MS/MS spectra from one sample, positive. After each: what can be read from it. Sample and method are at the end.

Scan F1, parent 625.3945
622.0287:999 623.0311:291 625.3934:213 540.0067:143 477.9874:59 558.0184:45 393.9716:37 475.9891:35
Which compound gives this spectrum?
Best ion formula, uncertain: C34H57O10+. The call may need more than this one scan. Much of the strong signal is not assigned to this ion. Retention time: 9.7 min.

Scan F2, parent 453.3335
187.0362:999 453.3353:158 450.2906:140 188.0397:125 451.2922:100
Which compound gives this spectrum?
Best ion formula, uncertain: C28H46NaO3+. Retention time: 9.8 min.
Candidates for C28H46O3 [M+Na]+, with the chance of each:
- Cc1c(O)cc2c(c1C=O)OC(C)(CCCC(C)CCCC(C)CCCC(C)C)CC2 0.11
- Cc1cc(O)c(C=O)c2c1OC(C)(CCCC(C)CCCC(C)CCCC(C)C)CC2 0.10
- CC(=O)c1c(O)ccc2c1OC(C)(CCCC(C)CCCC(C)CCCC(C)C)CC2 0.06
- CC(=O)c1cc2c(cc1O)OC(C)(CCCC(C)CCCC(C)CCCC(C)C)CC2 0.04
- other 0.69

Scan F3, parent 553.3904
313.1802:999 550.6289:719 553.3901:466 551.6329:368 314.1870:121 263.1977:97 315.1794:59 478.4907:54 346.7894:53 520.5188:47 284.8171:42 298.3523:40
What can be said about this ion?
Best ion formula, uncertain: C30H58NaO5S+. Retention time: 9.8 min.
Candidates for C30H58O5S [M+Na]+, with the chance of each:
- Didodecyl 3,3'-sulphinylbispropionate, CCCCCCCCCCCCOC(=O)CC[S+]([O-])CCC(=O)OCCCCCCCCCCCC 0.42
- other 0.58

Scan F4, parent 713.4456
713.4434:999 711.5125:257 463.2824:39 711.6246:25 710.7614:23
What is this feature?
Best ion formula, uncertain: C36H66NaO12+. Another ion of the same compound would help confirm this. Retention time: 10.1 min.

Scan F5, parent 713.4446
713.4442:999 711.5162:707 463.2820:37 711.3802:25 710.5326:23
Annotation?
Best ion formula, uncertain: C36H66NaO12+. Another ion of the same compound would help confirm this. Retention time: 10.1 min.

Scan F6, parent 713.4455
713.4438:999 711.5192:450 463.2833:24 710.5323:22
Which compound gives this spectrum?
Best ion formula, uncertain: C36H66NaO12+. Another ion of the same compound would help confirm this. Retention time: 10.2 min.

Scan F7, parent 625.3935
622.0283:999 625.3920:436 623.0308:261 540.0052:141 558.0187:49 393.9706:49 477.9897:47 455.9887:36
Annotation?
Best ion formula, uncertain: C32H58NaO10+. Another ion of the same compound would help confirm this. Much of the strong signal is not assigned to this ion. Retention time: 10.3 min.

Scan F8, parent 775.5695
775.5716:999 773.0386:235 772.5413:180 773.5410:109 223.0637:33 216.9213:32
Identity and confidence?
Best ion formula, uncertain: C44H80NaO9+. Another ion of the same compound would help confirm this. Retention time: 10.4 min.

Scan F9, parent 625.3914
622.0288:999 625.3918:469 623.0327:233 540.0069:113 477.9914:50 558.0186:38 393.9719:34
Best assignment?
Composition C32H58NaO10+; not identified further. Another ion of the same compound would help confirm this. Much of the strong signal is not assigned to this ion. Retention time: 10.4 min.

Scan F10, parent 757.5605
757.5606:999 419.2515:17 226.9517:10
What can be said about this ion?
Best ion formula, uncertain: C44H78NaO8+. Another ion of the same compound would help confirm this. Retention time: 10.4 min.

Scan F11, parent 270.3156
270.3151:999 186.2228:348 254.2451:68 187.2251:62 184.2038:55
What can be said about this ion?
Composition C18H40N+; not identified further. A better scan would help confirm this. Retention time: 10.8 min.

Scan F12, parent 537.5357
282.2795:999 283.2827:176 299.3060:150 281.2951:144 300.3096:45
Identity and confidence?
[M+H]+ of C34H68N2O2; a weak lead is N-[2-(hexadecanoylamino)ethyl]hexadecanamide, CCCCCCCCCCCCCCCC(=O)NCCNC(=O)CCCCCCCCCCCCCCC or something close to it. Class: Fatty Acyls. Retention time: 11.4 min.
Candidates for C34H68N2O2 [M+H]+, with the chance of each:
- N-[2-(hexadecanoylamino)ethyl]hexadecanamide, CCCCCCCCCCCCCCCC(=O)NCCNC(=O)CCCCCCCCCCCCCCC 0.68
- other 0.32

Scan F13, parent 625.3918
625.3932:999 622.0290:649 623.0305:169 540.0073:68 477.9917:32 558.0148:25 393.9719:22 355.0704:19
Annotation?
Composition C32H58NaO10+; not identified further. Another ion of the same compound would help confirm this. Retention time: 11.4 min.

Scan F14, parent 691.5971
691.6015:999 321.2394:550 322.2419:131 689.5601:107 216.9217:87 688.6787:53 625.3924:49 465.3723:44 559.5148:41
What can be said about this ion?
C45H80NaO3+; most likely C45H80O3 as [M+Na]+. No structure assigned. Retention time: 11.5 min.
Candidates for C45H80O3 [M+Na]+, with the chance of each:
- CCCCCCC(O)CC=CCCCCCCCC(=O)OC1CCC2(C)C(CCC3C2CCC2(C)C(C(C)CCCC(C)C)CCC32)C1 (in silico) 0.12
- CCCCCCC(CCCCCCCCCCC(=O)O)OC1CCC2(C)C(=CCC3C2CCC2(C)C(C(C)CCCC(C)C)CCC32)C1 0.04
- CCCCCCC(O)CC=CCCCCCCCC(=O)OCC(C)CCCC(C)C1CCC2C3CCC4CCCCC4(C)C3CCC12C (in silico) 0.03
- other 0.81

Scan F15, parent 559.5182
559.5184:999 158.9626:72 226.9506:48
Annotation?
Likely inorganic or metal-containing ion. A better scan would help confirm this. Retention time: 11.9 min.

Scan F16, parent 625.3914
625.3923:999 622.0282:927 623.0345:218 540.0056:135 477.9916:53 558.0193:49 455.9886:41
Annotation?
Best ion formula, uncertain: C32H58NaO10+. Another ion of the same compound would help confirm this. Much of the strong signal is not assigned to this ion. Retention time: 12.0 min.

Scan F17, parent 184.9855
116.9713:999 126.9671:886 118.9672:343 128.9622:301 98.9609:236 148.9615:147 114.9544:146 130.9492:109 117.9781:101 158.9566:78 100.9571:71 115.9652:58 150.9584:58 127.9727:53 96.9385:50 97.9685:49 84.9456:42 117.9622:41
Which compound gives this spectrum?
Likely inorganic or metal-containing ion. Retention time: 12.2 min.

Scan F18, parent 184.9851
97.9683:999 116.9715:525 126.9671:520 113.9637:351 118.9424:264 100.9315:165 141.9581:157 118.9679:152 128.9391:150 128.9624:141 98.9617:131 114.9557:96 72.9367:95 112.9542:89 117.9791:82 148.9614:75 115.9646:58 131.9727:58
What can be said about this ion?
Likely inorganic or metal-containing ion. Retention time: 12.3 min.

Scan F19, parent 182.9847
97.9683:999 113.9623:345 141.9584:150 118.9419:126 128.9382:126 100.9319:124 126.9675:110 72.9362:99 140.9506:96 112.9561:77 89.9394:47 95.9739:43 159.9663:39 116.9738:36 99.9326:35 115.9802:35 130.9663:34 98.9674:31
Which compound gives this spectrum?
Likely inorganic or metal-containing ion. Retention time: 12.4 min.

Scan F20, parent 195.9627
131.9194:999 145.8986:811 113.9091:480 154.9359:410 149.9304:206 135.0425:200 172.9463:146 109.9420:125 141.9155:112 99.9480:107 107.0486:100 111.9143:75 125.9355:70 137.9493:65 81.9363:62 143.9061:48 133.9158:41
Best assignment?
Likely inorganic or metal-containing ion. Retention time: 12.4 min.

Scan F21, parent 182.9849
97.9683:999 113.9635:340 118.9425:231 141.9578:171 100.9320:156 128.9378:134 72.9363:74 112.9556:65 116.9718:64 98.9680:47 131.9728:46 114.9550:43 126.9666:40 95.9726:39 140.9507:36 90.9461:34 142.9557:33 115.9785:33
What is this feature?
Likely inorganic or metal-containing ion. Retention time: 12.4 min.

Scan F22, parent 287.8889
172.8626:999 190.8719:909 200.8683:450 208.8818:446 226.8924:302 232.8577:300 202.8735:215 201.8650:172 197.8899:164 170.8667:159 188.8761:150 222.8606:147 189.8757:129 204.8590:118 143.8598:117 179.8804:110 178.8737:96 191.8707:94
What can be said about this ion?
Likely inorganic or metal-containing ion. Retention time: 12.4 min.

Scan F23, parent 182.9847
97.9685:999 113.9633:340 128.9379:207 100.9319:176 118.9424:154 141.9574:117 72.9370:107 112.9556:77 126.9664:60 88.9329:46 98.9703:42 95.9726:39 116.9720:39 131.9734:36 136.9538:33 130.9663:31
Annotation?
Likely inorganic or metal-containing ion. Retention time: 12.5 min.

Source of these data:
Source: Homo sapiens
Mass spectrometer: maXis
Study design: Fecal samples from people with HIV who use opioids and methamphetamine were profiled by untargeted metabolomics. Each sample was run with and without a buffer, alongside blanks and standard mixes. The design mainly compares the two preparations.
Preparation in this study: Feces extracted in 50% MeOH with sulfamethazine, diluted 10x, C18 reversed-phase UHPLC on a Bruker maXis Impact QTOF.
Extract: 50% methanol
Method: C18 RP-UHPLC, Bruker maXis Impact
Material: feces
Treatment: no buffer
Clinical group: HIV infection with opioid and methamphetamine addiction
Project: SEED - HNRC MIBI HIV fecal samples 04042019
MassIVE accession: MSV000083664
